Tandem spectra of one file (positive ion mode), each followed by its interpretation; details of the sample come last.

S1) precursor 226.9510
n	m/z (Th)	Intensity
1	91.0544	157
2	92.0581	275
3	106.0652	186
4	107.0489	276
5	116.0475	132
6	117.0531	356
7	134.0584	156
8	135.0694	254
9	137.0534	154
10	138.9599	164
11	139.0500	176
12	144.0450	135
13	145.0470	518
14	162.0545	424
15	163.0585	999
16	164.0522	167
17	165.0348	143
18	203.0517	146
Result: No confident formula. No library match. Retention time: 31 s.

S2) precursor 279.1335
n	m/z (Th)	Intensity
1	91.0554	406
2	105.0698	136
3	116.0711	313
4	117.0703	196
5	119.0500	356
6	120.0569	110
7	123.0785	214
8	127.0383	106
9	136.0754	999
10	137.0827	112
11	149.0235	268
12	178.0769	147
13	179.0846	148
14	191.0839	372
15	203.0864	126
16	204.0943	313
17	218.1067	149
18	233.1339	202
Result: Best ion formula, uncertain: C14H19N2O4+. Class: Carboxylic acids and derivatives. Estimated probability 0.67. Retention time: 39 s.
Peak formulas, by exact mass: 149.0235: C8H5O3+ | 137.0827: C8H11NO+• | 136.0754: C8H10NO+ | 127.0383: C6H7O3+ | 120.0569: C8H8O+• | 119.0500: C8H7O+ | 117.0703: C9H9+ | 116.0711: C5H10NO2+ | 105.0698: C8H9+

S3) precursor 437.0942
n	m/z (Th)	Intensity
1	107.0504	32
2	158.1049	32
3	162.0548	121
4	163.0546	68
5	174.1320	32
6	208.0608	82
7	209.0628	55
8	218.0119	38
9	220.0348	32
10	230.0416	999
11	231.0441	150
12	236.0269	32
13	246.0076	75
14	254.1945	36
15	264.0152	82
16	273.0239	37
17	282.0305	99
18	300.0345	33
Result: Best ion formula, uncertain: C20H18N2NaO8+. Estimated probability 0.87. Retention time: 90 s.
Peak formulas, by exact mass: 230.0416: C10H9NNaO4+ | 208.0608: C10H10NO4+ | 163.0546: C13H7+ | 162.0548: C9H8NO2+

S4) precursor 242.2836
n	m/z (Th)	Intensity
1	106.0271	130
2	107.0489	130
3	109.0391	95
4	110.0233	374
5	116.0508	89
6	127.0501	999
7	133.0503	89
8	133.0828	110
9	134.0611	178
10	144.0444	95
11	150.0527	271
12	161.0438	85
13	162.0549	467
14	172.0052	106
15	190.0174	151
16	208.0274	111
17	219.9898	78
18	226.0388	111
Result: Best ion formula, uncertain: C16H36N+. Much of the strong signal is not assigned to this ion. Retention time: 31 s.

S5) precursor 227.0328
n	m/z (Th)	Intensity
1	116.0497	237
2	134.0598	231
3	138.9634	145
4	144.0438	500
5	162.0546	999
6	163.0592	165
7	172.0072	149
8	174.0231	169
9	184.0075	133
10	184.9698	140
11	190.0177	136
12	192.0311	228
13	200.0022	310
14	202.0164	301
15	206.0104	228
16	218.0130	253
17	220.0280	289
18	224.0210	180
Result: No confident formula. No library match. Retention time: 99 s.

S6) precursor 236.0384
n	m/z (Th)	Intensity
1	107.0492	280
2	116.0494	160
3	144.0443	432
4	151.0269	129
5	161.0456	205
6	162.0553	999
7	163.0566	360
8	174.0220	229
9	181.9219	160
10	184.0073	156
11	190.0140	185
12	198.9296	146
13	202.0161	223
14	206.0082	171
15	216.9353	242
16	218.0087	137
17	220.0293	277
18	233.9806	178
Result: Low-mass fragments fit 116.0494 C8H6N+, 107.0492 C7H7O+. No confident formula. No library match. Retention time: 91 s.

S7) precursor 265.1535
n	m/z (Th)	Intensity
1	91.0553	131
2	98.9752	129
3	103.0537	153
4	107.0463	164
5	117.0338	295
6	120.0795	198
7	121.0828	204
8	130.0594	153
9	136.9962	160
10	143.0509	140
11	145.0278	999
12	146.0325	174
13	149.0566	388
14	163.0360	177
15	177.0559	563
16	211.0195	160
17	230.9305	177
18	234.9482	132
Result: Best ion formula, uncertain: C14H21N2O3+. This scan alone may not settle the call. Much of the strong signal is not assigned to this ion. Retention time: 120 s.

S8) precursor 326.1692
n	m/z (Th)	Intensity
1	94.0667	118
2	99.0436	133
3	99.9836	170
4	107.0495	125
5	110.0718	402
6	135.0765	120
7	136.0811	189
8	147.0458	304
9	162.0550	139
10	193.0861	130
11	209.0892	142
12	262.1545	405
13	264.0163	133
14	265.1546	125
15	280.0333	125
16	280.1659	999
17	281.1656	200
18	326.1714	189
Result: Low-mass fragments fit 107.0495 C7H7O+. Ranked ion formulas (unconfirmed): C15H24N3O5+ (55% of fragment height). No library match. Retention time: 112 s.

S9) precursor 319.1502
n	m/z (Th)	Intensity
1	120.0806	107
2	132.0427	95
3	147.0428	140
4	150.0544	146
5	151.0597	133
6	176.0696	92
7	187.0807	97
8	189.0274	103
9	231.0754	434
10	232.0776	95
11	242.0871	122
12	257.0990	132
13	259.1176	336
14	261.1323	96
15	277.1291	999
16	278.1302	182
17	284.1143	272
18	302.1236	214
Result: Ion C14H19N6O3+, likely [M+H]+ of C14H18N6O3; structure open. This scan alone may not settle the call. Estimated probability 0.71. Retention time: 122 s.
Peak formulas, by exact mass: 302.1236: C14H16N5O3+ (NH3 lost) | 284.1143: C14H14N5O2+ (H2O + NH3 lost) | 277.1291: C13H17N4O3+ (CH2N2 lost) | 259.1176: C13H15N4O2+ (CH4N2O lost) | 231.0754: C12H11N2O3+ (C2H8N4 lost) | 176.0696: C10H10NO2+ | 150.0544: C8H8NO2+ | 147.0428: C7H5N3O+• | 120.0806: C8H10N+

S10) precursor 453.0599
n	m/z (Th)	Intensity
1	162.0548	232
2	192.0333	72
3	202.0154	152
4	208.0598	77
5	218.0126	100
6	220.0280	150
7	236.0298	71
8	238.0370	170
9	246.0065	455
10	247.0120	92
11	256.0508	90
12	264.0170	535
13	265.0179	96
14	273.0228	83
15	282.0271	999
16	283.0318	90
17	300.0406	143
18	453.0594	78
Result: Ranked ion formulas (unconfirmed): C18H17N2O10S+ (93% of fragment height). Top candidate: [M+H]+ of C18H16N2O10S. Assuming C18H17N2O10S+: main product ions: 282.0271 C8H12NO8S+, 273.0228 C10H9O9+, 264.0170 C8H10NO7S+, 246.0065 C8H8NO6S+, 220.0280 C7H10NO5S+, 218.0126 C7H8NO5S+, 208.0598 C10H10NO4+, 192.0333 C6H10NO4S+, 162.0548 C9H8NO2+. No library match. Retention time: 98 s.

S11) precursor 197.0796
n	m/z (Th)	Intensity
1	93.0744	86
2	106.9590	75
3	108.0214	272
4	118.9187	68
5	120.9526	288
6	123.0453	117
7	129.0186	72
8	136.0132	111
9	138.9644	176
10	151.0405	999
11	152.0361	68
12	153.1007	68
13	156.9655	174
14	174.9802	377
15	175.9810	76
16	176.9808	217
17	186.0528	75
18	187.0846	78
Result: Composition C10H13O4+; not identified further. This scan alone may not settle the call. Much of the strong signal is not assigned to this ion. Retention time: 136 s.

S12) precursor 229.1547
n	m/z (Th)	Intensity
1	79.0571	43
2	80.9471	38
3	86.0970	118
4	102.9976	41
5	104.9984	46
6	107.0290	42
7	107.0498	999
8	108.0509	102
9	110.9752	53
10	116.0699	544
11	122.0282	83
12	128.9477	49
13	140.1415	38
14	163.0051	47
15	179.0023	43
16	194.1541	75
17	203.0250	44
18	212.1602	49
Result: Ion C11H21N2O3+, likely [M+H]+ of C11H20N2O3; structure open. This scan alone may not settle the call. Estimated probability 0.80. Retention time: 57 s.
Peak formulas, by exact mass: 116.0699: C5H10NO2+ | 107.0498: C7H7O+ | 86.0970: C5H12N+

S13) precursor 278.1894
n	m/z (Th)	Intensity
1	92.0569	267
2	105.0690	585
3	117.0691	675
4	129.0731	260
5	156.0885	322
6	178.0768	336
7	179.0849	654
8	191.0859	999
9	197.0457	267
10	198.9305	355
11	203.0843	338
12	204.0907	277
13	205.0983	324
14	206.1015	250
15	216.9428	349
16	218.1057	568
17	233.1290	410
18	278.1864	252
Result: Composition C20H24N+; not identified further. Much of the strong signal is not assigned to this ion. Retention time: 135 s.

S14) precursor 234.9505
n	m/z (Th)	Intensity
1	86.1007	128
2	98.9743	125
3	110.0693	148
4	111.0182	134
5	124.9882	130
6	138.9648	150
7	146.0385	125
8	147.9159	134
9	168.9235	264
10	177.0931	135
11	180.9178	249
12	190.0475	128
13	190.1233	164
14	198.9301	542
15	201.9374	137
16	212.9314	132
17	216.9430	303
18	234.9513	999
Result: Neutral losses: 2 H2O to 198.9301, 3 H2O to 180.9178. No confident formula. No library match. Retention time: 84 s.

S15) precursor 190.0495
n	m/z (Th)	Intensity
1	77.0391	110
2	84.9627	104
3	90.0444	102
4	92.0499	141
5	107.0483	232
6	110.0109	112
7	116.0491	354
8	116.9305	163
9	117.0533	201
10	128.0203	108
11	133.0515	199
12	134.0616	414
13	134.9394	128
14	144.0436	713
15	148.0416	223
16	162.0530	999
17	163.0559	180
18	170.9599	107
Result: Composition C10H8NO3+; not identified further. This scan alone may not settle the call. Retention time: 94 s.

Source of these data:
Species: Mus musculus
Instrument: maXis
Sample: treatment stage: Treatment; treatment: 2FL in drinking water; material: feces; method: C18 reverse phase, positive ESI LC-MS/MS; time: day of treatment: d7
